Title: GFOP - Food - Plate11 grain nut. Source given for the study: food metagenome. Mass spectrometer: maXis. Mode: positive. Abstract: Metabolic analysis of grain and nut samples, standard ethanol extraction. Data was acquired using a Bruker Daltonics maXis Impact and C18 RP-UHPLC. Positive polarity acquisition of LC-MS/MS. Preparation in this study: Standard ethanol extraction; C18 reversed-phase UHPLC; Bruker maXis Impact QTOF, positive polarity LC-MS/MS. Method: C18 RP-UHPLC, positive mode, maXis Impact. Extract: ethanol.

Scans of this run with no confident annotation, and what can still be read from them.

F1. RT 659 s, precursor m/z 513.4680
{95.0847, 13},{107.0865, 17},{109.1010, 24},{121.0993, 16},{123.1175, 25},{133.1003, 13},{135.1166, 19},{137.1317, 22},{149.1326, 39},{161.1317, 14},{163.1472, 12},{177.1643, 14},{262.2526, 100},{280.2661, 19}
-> Small ions: 163.1472 C12H19+, 161.1317 C12H17+, 149.1326 C11H17+, 137.1317 C10H17+, 135.1166 C10H15+, 133.1003 C10H13+, 109.1010 C8H13+, 95.0847 C7H11+.

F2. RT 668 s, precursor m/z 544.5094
{250.2524, 8} "C17H32N+",{262.2525, 100} "C18H32N+",{263.2556, 18},{280.2625, 21} "C18H34NO+"
-> A weak lead: Cer 36:3;O2, C36H67NO3, [M+H-H2O]+.

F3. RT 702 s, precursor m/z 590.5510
{250.2538, 11} "C17H32N+",{262.2522, 100} "C18H32N+",{263.2552, 25},{280.2636, 23} "C18H34NO+",{281.2664, 7},{310.3097, 6} "C20H40NO+",{554.5271, 4} "C38H68NO+ (2 H2O lost)",{572.5358, 7}
-> A weak lead: Cer 38:3;O2, C38H71NO3, [M+H]+.
